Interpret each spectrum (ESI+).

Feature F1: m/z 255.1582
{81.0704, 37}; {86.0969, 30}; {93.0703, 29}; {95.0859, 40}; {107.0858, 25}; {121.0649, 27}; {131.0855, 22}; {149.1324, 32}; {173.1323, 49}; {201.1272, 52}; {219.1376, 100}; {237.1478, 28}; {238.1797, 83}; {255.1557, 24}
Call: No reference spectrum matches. No confident formula. Mass differences fit H2O to 237.1478, 2 H2O to 219.1376, 3 H2O to 201.1272. Small ions: 149.1324 C11H17+, 121.0649 C8H9O+, 107.0858 C8H11+, 95.0859 C7H11+, 93.0703 C7H9+, 86.0969 C5H12N+, 81.0704 C6H9+. It comes off at 217 s.

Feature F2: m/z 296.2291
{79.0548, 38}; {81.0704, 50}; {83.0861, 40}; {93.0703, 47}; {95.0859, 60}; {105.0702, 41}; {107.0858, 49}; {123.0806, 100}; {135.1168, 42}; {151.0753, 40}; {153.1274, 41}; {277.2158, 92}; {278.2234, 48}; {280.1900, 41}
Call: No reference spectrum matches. No confident formula. Small ions: 95.0859 C7H11+, 93.0703 C7H9+, 83.0861 C6H11+, 81.0704 C6H9+, 79.0548 C6H7+. It comes off at 217 s.

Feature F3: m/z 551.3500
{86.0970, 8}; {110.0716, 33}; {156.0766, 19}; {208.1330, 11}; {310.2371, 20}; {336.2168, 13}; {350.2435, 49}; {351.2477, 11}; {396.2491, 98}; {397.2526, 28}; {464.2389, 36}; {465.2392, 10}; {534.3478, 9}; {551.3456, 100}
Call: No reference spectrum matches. No confident formula. Small ions: 156.0766 C6H10N3O2+, 110.0716 C5H8N3+, 86.0970 C5H12N+. It comes off at 217 s.

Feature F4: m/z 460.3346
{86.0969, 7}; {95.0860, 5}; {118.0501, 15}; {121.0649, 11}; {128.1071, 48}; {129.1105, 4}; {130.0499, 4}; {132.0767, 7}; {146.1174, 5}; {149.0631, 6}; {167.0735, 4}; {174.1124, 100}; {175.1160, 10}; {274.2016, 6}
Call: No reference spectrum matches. No confident formula. Small ions: 128.1071 C7H14NO+, 121.0649 C8H9O+, 118.0501 C4H8NO3+, 86.0969 C5H12N+. It comes off at 218 s.

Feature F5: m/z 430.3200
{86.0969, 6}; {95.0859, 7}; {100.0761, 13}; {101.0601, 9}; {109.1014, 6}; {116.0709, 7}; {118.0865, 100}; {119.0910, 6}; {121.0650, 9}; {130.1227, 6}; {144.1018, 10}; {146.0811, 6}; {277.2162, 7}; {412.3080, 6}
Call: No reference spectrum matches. No confident formula. Small ions: 146.0811 C6H12NO3+, 130.1227 C7H16NO+, 121.0650 C8H9O+, 118.0865 C5H12NO2+, 116.0709 C5H10NO2+, 109.1014 C8H13+, 101.0601 C5H9O2+, 100.0761 C5H10NO+, 95.0859 C7H11+, 86.0969 C5H12N+. It comes off at 218 s.

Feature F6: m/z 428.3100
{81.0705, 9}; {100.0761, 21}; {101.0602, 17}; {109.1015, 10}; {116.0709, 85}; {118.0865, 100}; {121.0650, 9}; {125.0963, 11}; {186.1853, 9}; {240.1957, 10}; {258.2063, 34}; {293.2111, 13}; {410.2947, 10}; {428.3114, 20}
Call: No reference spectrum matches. No confident formula. Small ions: 121.0650 C8H9O+, 118.0865 C5H12NO2+, 116.0709 C5H10NO2+, 109.1015 C8H13+, 101.0602 C5H9O2+, 100.0761 C5H10NO+, 81.0705 C6H9+. It comes off at 218 s.

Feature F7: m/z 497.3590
{191.1543, 1} C12H19N2+; {237.1595, 6} C13H21N2O2+; {289.2271, 2} C18H29N2O+; {293.2223, 4} C17H29N2O2+; {307.2376, 7} C18H31N2O2+; {308.2429, 2}; {365.2432, 2} C20H33N2O4+; {379.2589, 3} C21H35N2O4+; {443.3269, 2} C27H43N2O3+ (loss of 3 H2O); {461.3371, 13} C27H45N2O4+ (loss of 2 H2O); {462.3402, 5}; {479.3478, 26} C27H47N2O5+ (loss of H2O); {480.3515, 10}; {497.3586, 100} precursor
Call: Best ion formula, uncertain: C27H49N2O6+. It comes off at 219 s.

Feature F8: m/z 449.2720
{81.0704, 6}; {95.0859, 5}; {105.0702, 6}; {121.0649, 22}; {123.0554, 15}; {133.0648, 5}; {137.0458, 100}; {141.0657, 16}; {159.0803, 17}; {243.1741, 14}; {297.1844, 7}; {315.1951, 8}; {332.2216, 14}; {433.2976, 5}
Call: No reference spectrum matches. No confident formula. Small ions: 141.0657 C6H9N2O2+, 137.0458 C5H5N4O+, 123.0554 C6H7N2O+, 121.0649 C8H9O+, 105.0702 C8H9+, 95.0859 C7H11+, 81.0704 C6H9+. It comes off at 219 s.

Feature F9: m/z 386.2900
{81.0694, 21} C6H9+; {95.0859, 21} C7H11+; {100.0761, 20} C5H10NO+; {109.1014, 22} C8H13+; {144.1382, 38} C8H18NO+; {173.1173, 18} C9H17O3+; {196.1329, 18} C11H18NO2+; {198.1487, 19} C11H20NO2+; {212.1644, 27} C12H22NO2+; {214.1437, 19} C11H20NO3+; {228.1956, 20} C13H26NO2+; {258.1697, 100} C13H24NO4+; {327.2643, 19}; {386.2917, 30} precursor
Call: Best ion formula, uncertain: C21H40NO5+. It comes off at 219 s.
Possible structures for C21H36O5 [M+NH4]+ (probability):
  Carboprost, CCCCCC(C)(O)C=CC1C(O)CC(O)C1CC=CCCCC(=O)O: 0.10
  none of these: 0.90

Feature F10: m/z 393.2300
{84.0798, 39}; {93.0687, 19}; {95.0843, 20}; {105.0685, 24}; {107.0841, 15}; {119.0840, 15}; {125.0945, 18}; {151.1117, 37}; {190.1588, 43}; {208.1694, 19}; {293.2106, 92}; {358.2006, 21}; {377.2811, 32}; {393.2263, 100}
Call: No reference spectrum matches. No confident formula. It comes off at 220 s.

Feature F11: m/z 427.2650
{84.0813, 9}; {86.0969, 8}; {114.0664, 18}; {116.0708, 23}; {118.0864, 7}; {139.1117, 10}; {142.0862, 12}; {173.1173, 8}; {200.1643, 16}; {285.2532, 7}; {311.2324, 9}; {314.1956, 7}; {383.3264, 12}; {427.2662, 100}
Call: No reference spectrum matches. No confident formula. Small ions: 173.1173 C9H17O3+, 139.1117 C9H15O+, 118.0864 C5H12NO2+, 116.0708 C5H10NO2+, 114.0664 C4H8N3O+, 86.0969 C5H12N+, 84.0813 C5H10N+. It comes off at 220 s.

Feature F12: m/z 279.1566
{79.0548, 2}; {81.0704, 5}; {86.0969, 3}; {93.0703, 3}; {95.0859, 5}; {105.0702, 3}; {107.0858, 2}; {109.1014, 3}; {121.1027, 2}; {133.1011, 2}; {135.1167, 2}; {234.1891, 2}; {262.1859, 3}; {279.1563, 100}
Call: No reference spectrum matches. No confident formula. Small ions: 135.1167 C10H15+, 109.1014 C8H13+, 107.0858 C8H11+, 95.0859 C7H11+, 93.0703 C7H9+, 86.0969 C5H12N+, 81.0704 C6H9+, 79.0548 C6H7+. It comes off at 220 s.

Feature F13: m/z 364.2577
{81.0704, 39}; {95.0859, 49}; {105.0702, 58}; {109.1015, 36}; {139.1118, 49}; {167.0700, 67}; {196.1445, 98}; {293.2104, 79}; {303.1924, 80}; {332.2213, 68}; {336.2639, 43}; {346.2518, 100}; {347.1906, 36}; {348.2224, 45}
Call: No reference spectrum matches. No confident formula. Mass differences fit CO to 336.2639. Small ions: 139.1118 C9H15O+, 109.1015 C8H13+, 105.0702 C8H9+, 95.0859 C7H11+, 81.0704 C6H9+. It comes off at 221 s.

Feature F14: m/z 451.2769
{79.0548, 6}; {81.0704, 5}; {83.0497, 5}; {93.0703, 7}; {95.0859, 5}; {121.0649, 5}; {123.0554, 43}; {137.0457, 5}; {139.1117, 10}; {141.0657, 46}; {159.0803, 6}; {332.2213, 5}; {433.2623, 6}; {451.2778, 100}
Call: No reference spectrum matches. No confident formula. Small ions: 141.0657 C6H9N2O2+, 139.1117 C9H15O+, 137.0457 C5H5N4O+, 123.0554 C6H7N2O+, 121.0649 C8H9O+, 95.0859 C7H11+, 93.0703 C7H9+, 83.0497 C5H7O+, 81.0704 C6H9+, 79.0548 C6H7+. It comes off at 221 s.

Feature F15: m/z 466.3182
{114.0664, 4}; {121.0649, 100} C8H9O+; {122.0682, 10}; {137.0457, 5}; {173.1174, 3}; {180.1018, 62} C10H14NO2+; {181.1053, 8}; {280.1903, 9} C16H26NO3+; {352.2114, 27} C19H30NO5+; {353.2142, 6}; {466.3180, 30} precursor
Call: Best ion formula, uncertain: C26H44NO6+. It comes off at 222 s.

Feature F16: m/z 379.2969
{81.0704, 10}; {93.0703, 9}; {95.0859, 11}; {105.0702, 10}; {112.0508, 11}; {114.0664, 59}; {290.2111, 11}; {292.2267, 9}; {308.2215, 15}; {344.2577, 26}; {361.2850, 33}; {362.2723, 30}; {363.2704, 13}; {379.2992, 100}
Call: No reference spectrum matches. No confident formula. Small ions: 114.0664 C4H8N3O+, 112.0508 C4H6N3O+, 105.0702 C8H9+, 95.0859 C7H11+, 93.0703 C7H9+, 81.0704 C6H9+. It comes off at 222 s.

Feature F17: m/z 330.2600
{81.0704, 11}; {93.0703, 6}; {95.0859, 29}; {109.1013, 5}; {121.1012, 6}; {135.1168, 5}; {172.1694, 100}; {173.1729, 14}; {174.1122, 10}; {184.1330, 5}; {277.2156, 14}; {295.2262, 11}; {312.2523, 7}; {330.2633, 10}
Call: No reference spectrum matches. No confident formula. Small ions: 109.1013 C8H13+, 95.0859 C7H11+, 93.0703 C7H9+, 81.0704 C6H9+. It comes off at 222 s.

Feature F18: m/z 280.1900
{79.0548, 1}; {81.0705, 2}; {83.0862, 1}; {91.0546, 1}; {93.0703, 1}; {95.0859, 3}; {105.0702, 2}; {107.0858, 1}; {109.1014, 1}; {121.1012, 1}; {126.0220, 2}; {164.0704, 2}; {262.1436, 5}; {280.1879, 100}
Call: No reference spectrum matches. No confident formula. Small ions: 109.1014 C8H13+, 107.0858 C8H11+, 105.0702 C8H9+, 95.0859 C7H11+, 93.0703 C7H9+, 91.0546 C7H7+, 83.0862 C6H11+, 81.0705 C6H9+, 79.0548 C6H7+. It comes off at 223 s.

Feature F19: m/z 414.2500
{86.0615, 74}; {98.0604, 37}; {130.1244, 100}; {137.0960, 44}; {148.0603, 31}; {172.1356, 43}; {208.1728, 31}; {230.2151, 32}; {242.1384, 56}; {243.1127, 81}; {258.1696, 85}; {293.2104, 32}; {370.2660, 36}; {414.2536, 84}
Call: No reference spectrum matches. No confident formula. Small ions: 137.0960 C9H13O+, 98.0604 C5H8NO+. It comes off at 223 s.

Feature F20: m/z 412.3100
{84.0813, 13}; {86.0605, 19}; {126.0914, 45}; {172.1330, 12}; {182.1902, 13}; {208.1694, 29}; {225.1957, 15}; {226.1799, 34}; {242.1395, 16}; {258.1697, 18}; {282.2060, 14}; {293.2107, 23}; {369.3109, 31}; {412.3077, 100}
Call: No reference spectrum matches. No confident formula. Small ions: 126.0914 C7H12NO+, 86.0605 C4H8NO+, 84.0813 C5H10N+. It comes off at 224 s.

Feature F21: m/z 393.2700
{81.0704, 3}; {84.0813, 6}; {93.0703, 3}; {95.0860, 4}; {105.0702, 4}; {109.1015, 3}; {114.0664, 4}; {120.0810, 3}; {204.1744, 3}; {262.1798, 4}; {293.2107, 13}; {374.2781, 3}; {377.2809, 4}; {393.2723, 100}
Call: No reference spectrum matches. Ranked ion formulas (unconfirmed): C17H37N4O6+ (86% of fragment height). Small ions: 120.0810 C8H10N+, 114.0664 C4H8N3O+, 109.1015 C8H13+, 105.0702 C8H9+, 95.0860 C7H11+, 93.0703 C7H9+, 84.0813 C5H10N+, 81.0704 C6H9+. It comes off at 224 s.

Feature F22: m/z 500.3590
{109.1015, 15} C8H13+; {139.1117, 25} C9H15O+; {154.1225, 13} C9H16NO+; {155.1066, 12} C9H15O2+; {172.1330, 49} C9H18NO2+; {173.1171, 26} C9H17O3+; {182.1538, 19} C11H20NO+; {196.1331, 17} C11H18NO2+; {211.1326, 13} C12H19O3+; {214.1436, 75} C11H20NO3+; {293.2107, 16} C18H29O3+; {298.2370, 22} C17H32NO3+; {482.3490, 16} C27H48NO6+ (loss of H2O); {500.3585, 100} precursor
Call: Best ion formula, uncertain: C27H50NO7+. This scan alone may not settle the call. It comes off at 224 s.

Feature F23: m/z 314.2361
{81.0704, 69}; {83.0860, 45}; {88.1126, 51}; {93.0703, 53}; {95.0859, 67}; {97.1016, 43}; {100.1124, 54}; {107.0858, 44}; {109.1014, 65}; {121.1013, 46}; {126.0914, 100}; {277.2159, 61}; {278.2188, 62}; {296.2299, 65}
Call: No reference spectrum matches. No confident formula. Small ions: 109.1014 C8H13+, 107.0858 C8H11+, 100.1124 C6H14N+, 97.1016 C7H13+, 95.0859 C7H11+, 93.0703 C7H9+, 88.1126 C5H14N+, 83.0860 C6H11+, 81.0704 C6H9+. It comes off at 224 s.

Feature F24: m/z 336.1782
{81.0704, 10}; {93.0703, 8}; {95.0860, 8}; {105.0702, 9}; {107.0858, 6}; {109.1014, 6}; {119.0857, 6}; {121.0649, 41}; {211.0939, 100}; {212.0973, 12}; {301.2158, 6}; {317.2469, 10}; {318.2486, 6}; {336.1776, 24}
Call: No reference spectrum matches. Ranked ion formulas (unconfirmed): C16H27NNaO5+ (78% of fragment height). Small ions: 121.0649 C8H9O+, 119.0857 C9H11+, 109.1014 C8H13+, 107.0858 C8H11+, 105.0702 C8H9+, 95.0860 C7H11+, 93.0703 C7H9+, 81.0704 C6H9+. It comes off at 225 s.

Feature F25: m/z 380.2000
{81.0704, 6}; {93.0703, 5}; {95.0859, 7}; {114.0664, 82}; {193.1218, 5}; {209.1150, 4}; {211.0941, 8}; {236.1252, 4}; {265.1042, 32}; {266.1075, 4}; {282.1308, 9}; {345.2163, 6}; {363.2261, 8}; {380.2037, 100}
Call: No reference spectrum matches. Ranked ion formulas (unconfirmed): C19H30N3O3S+ (71% of fragment height). Small ions: 114.0664 C4H8N3O+, 95.0859 C7H11+, 93.0703 C7H9+, 81.0704 C6H9+. It comes off at 225 s.

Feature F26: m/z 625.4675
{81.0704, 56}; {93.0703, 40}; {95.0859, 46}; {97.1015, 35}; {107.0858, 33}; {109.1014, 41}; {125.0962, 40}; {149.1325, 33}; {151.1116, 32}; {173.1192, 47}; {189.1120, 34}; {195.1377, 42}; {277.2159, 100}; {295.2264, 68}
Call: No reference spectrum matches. Ranked ion formulas (unconfirmed): C36H65O8+ (95% of fragment height). Top candidate: [M+H]+ of C36H64O8. If C36H65O8+: peaks explained: 295.2264 C18H31O3+, 277.2159 C18H29O2+, 195.1377 C12H19O2+, 189.1120 C9H17O4+, 151.1116 C10H15O+, 149.1325 C11H17+, 109.1014 C8H13+, 107.0858 C8H11+, 97.1015 C7H13+, 95.0859 C7H11+, 93.0703 C7H9+, 81.0704 C6H9+. It comes off at 226 s.

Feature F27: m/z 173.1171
{81.0704, 8} C6H9+ (loss of C3H8O3); {83.0860, 7} C6H11+ (loss of C3H6O3); {91.0546, 5} C7H7+ (loss of C2H10O3); {95.0859, 5} C7H11+ (loss of C2H6O3); {109.1014, 100} C8H13+ (loss of CH2O2 + H2O); {110.1046, 11}; {111.0806, 4}; {119.0856, 7} C9H11+ (loss of 3 H2O); {137.0960, 4}; {155.1064, 5} C9H15O2+ (loss of H2O); {173.1172, 11} precursor
Call: The ion is C9H17O3+. This scan alone may not settle the call. It comes off at 226 s.

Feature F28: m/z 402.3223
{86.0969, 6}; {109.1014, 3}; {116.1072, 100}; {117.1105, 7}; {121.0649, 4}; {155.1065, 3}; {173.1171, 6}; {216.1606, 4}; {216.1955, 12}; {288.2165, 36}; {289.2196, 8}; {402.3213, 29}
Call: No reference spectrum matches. Ranked ion formulas (unconfirmed): C22H44NO5+ (81% of fragment height). Top candidate: [M+H]+ of C22H43NO5. If C22H44NO5+: peaks explained: 288.2165 C15H30NO4+, 216.1955 C12H26NO2+, 173.1171 C9H17O3+, 121.0649 C8H9O+, 116.1072 C6H14NO+, 86.0969 C5H12N+. It comes off at 227 s.

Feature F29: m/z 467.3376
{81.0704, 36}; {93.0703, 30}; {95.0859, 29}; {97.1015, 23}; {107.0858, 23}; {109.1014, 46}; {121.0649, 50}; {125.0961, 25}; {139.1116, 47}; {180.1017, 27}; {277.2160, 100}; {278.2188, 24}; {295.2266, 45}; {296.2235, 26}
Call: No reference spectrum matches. Ranked ion formulas (unconfirmed): C27H47O6+ (86% of fragment height); C28H43N4O2+ (83% of fragment height). Small ions: 121.0649 C8H9O+, 109.1014 C8H13+, 107.0858 C8H11+, 97.1015 C7H13+, 95.0859 C7H11+, 93.0703 C7H9+, 81.0704 C6H9+. It comes off at 227 s.

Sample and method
Study organism: Homo sapiens
MS platform: Q Exactive
Preparation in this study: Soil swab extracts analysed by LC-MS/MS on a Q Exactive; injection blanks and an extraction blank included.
Health: post rupture
Material: soil beneath corpse left hip
Setting: pine forest
Time: 14 days since placement
Treatment: corpse decomposition
Title: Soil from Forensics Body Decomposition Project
